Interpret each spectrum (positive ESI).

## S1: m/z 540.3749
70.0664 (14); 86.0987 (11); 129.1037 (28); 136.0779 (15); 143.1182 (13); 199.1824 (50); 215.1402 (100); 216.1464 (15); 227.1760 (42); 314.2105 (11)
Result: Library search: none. Formula: undetermined. Low-mass fragments fit 129.1037 C6H13N2O+, 70.0664 C4H8N+. Retention time: 3.6 min.

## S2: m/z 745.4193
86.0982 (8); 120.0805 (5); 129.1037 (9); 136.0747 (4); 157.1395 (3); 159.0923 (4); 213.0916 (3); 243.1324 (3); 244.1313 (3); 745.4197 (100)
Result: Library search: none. Formula: undetermined. Low-mass fragments fit 159.0923 C10H11N2+, 129.1037 C6H13N2O+. Possible markers: 159.0923 (tryptophan immonium). Retention time: 3.7 min.

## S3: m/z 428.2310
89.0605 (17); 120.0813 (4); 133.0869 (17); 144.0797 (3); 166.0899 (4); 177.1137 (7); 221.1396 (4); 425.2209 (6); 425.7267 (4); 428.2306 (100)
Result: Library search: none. Formula: undetermined. Low-mass fragments fit 133.0869 C6H13O3+, 120.0813 C8H10N+, 89.0605 C4H9O2+. Possible markers: 133.0869 (polyethylene glycol unit), 120.0813 (phenylalanine immonium), 89.0605 (polyethylene glycol unit). Retention time: 3.8 min.

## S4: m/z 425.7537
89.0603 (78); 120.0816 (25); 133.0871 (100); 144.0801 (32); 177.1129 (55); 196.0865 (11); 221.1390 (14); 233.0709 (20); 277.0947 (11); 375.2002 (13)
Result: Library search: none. Formula: undetermined. Low-mass fragments fit 133.0871 C6H13O3+, 120.0816 C8H10N+, 89.0603 C4H9O2+. Possible markers: 133.0871 (polyethylene glycol unit), 120.0816 (phenylalanine immonium), 89.0603 (polyethylene glycol unit). Retention time: 3.8 min.

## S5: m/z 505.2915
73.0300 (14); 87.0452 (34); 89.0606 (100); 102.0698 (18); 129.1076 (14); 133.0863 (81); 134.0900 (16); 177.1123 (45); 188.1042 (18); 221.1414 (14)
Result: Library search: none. Formula: undetermined. Low-mass fragments fit 89.0606 C4H9O2+, 87.0452 C4H7O2+. Possible markers: 89.0606 (polyethylene glycol unit). Retention time: 4.0 min.

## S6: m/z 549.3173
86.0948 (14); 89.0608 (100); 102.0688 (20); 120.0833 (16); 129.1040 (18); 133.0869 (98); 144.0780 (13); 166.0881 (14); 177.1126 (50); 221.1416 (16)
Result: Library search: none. Formula: undetermined. Low-mass fragments fit 166.0881 C9H12NO2+, 133.0869 C6H13O3+, 89.0608 C4H9O2+. Possible markers: 133.0869 (polyethylene glycol unit), 89.0608 (polyethylene glycol unit). Retention time: 4.0 min.

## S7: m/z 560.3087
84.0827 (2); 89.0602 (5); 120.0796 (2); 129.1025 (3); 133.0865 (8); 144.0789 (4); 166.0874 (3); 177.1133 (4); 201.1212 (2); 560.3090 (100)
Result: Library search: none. Formula: undetermined. Low-mass fragments fit 89.0602 C4H9O2+. Possible markers: 89.0602 (polyethylene glycol unit). Retention time: 4.1 min.

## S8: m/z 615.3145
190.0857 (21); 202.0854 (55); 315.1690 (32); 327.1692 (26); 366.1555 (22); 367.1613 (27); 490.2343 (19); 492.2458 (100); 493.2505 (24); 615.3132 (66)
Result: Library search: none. Formula: undetermined. Retention time: 4.2 min.

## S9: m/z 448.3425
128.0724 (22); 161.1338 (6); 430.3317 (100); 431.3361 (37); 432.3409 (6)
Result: Ion formula C27H46NO4+; adduct and structure open. This scan alone may not settle the call. Retention time: 4.3 min.

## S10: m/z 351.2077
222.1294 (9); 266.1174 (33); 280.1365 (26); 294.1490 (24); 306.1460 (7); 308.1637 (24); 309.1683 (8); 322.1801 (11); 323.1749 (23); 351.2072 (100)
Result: Tentatively vinpocetine, CCOC(=O)C1=CC2(CC)CCCN3CCc4c(n1c1ccccc41)C32 (C22H26N2O2, [M+H]+). Retention time: 4.5 min.

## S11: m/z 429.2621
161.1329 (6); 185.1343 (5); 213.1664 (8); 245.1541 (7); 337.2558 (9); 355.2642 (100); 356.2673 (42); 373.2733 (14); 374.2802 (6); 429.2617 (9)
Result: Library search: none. Formula: undetermined. Precursor loses C2H2O3 to 355.2642. Low-mass fragments fit 161.1329 C12H17+. Retention time: 5.2 min.

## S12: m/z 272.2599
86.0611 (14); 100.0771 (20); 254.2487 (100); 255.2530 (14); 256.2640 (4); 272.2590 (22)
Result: Assigned ions: 254.2487 C16H32NO+, 100.0771 C5H10NO+. C16H34NO2+; most likely C16H33NO2 as [M+H]+. No structure assigned. Retention time: 5.3 min.
Ranked candidates for C16H33NO2 [M+H]+: CCCCCCCCCCCCN1CCOC(O)C1 (in silico) 0.11; something else 0.89

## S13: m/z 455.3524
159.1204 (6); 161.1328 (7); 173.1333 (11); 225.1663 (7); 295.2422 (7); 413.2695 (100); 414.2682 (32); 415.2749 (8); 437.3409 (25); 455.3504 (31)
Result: Main product ions: 225.1663 C17H21+, 173.1333 C13H17+, 161.1328 C12H17+. Best ion formula, uncertain: C30H47O3+. Some main peaks are unassigned, so the spectrum may be mixed. Retention time: 5.7 min.

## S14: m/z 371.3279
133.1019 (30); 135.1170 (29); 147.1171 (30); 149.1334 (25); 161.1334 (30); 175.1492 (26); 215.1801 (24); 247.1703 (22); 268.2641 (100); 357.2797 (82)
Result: Ion formula C21H43N2O3+; adduct and structure open. This scan alone may not settle the call. Retention time: 5.9 min.

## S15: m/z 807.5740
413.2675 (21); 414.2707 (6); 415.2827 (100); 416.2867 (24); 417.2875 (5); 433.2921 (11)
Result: Fragments: 433.2921 C33H37+, 413.2675 C24H38NaO4+. Ion formula C48H80NaO8+; adduct and structure open. Retention time: 6.0 min.

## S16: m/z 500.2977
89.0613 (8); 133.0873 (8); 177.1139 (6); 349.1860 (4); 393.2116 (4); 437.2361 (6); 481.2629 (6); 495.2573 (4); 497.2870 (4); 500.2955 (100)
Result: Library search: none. Formula: undetermined. Low-mass fragments fit 133.0873 C6H13O3+. Possible markers: 133.0873 (polyethylene glycol unit). Retention time: 6.2 min.

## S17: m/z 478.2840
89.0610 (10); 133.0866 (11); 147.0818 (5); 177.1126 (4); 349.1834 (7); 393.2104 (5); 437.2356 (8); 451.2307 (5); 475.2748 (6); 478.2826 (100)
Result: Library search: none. Formula: undetermined. Low-mass fragments fit 133.0866 C6H13O3+, 89.0610 C4H9O2+. Possible markers: 133.0866 (polyethylene glycol unit), 89.0610 (polyethylene glycol unit). Retention time: 6.2 min.

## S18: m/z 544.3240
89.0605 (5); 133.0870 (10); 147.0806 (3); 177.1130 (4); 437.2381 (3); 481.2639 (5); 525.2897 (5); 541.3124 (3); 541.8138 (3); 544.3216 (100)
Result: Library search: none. Formula: undetermined. Low-mass fragments fit 133.0870 C6H13O3+, 89.0605 C4H9O2+. Possible markers: 133.0870 (polyethylene glycol unit), 89.0605 (polyethylene glycol unit). Retention time: 6.2 min.

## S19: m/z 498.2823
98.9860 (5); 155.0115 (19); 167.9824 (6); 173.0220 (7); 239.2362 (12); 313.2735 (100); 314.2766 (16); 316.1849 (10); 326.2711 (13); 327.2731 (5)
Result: Best ion formula, uncertain: C22H45NO9P+. This scan alone may not settle the call. Retention time: 6.4 min.

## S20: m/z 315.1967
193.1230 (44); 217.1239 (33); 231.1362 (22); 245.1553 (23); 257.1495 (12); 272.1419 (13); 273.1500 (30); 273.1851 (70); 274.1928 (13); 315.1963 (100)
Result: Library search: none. Formula: undetermined. Precursor loses C3H6 to 273.1500. Retention time: 6.5 min.

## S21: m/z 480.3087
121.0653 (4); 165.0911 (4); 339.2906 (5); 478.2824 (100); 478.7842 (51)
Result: Peaks explained: 339.2906 C21H39O3+, 121.0653 C8H9O+. Best ion formula, uncertain: C23H47NO7P+. Some main peaks are unassigned, so the spectrum may be mixed. Retention time: 6.6 min.

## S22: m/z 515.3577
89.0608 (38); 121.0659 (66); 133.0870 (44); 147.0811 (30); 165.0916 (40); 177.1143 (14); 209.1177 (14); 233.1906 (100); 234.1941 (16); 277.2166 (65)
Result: Tentatively CC(C)(C)CC(C)(C)c1ccc(OCCOCCOCCOCCOCCOCCOCCO)cc1 (C28H50O8, [M+H]+). Class: Benzene and substituted derivatives. Retention time: 6.7 min.
Ranked candidates for C28H50O8 [M+H]+: CC(C)(C)CC(C)(C)c1ccc(OCCOCCOCCOCCOCCOCCOCCO)cc1 0.64; CCCCCCCCc1ccc(OCCOCCOCCOCCOCCOCCOCCO)cc1 0.03; something else 0.33

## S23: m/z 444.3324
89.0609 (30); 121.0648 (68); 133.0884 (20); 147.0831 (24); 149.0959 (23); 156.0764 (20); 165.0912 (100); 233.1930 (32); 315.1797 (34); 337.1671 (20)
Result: Ion formula C24H46NO6+; adduct and structure open. This scan alone may not settle the call. Retention time: 6.8 min.

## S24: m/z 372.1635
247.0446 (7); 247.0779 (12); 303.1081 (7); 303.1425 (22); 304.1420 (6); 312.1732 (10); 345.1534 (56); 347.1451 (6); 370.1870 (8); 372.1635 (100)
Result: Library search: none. Formula candidates: C21H26NO3S+, score 0.60. If right, neutral C21H25NO3S, [M+H]+. Precursor loses HCN to 345.1534. Retention time: 6.8 min.

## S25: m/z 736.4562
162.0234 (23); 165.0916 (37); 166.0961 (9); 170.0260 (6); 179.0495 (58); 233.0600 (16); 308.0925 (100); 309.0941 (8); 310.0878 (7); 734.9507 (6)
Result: Main product ions: 165.0916 C10H13O2+, 162.0234 C5H8NO3S+. C39H66N3O8S+; most likely C39H65N3O8S as [M+H]+. No structure assigned. Retention time: 8.0 min.

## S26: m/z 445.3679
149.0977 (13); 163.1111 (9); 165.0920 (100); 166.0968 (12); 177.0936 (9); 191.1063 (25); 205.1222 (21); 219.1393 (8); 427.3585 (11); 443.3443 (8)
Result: C29H49O3+; most likely C29H48O3 as [M+H]+. No structure assigned. Class: Prenol lipids. Retention time: 8.1 min.
Ranked candidates for C29H48O3 [M+H]+: Cc1c(C)c2c(c(C)c1O)CC(=O)C(C)(CCCC(C)CCCC(C)CCCC(C)C)O2 0.09; Cc1c(C)c2c(c(C)c1O)CCC(C)(CCCC(C)CCCC(C)CCCC1(C)CO1)O2 (in silico) 0.07; Cc1c(C)c2c(c(C)c1O)CCC(C)(CCCC(C)CCCC(C)CCC1OC1(C)C)O2 (in silico) 0.03; something else 0.81

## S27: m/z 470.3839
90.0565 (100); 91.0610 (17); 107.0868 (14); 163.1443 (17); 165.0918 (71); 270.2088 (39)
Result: C27H52NO5+; most likely C27H51NO5 as [M+H]+. No structure assigned. Class: Carboxylic acids and derivatives. This scan alone may not settle the call. Retention time: 8.5 min.

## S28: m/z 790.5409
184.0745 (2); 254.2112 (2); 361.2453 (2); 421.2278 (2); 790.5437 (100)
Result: Best ion formula, uncertain: C45H77NO8P+. This scan alone may not settle the call. Retention time: 9.1 min.

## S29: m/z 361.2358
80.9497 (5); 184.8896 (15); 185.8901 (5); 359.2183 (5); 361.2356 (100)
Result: Best ion formula, uncertain: C20H34NaO4+. This scan alone may not settle the call. Retention time: 9.2 min.

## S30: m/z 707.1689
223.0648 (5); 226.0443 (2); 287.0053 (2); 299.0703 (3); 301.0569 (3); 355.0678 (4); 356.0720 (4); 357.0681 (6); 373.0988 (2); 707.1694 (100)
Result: Likely siloxane background ion. Retention time: 9.3 min.

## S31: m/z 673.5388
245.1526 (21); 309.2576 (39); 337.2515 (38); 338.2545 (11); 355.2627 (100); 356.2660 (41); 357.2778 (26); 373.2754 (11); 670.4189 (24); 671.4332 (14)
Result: Ion formula C42H73O6+; adduct and structure open. This scan alone may not settle the call. Retention time: 9.3 min.

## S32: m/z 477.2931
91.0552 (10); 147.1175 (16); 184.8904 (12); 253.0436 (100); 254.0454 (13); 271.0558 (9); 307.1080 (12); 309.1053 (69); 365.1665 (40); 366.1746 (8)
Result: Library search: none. Formula: undetermined. Low-mass fragments fit 147.1175 C11H15+, 91.0552 C7H7+. Retention time: 9.5 min.

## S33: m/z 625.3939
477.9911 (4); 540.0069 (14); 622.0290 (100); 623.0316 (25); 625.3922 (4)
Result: Best ion formula, uncertain: C34H57O10+. The call may need more than this one scan. Some main peaks are unassigned, so the spectrum may be mixed. Retention time: 9.7 min.

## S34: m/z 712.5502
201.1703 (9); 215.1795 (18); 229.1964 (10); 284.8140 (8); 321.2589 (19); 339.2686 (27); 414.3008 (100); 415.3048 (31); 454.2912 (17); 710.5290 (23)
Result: Ion formula C44H74NO6+; adduct and structure open. Class: Steroids and steroid derivatives. This scan alone may not settle the call. Retention time: 9.8 min.

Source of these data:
Organism or sample type: Homo sapiens
Instrument: maXis
Preparation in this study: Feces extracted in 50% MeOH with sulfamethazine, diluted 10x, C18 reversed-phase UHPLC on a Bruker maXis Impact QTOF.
This injection: extract: 50% methanol; clinical group: HIV infection with opioid and methamphetamine addiction; method: C18 RP-UHPLC, Bruker maXis Impact; material: feces; treatment: with buffer
Data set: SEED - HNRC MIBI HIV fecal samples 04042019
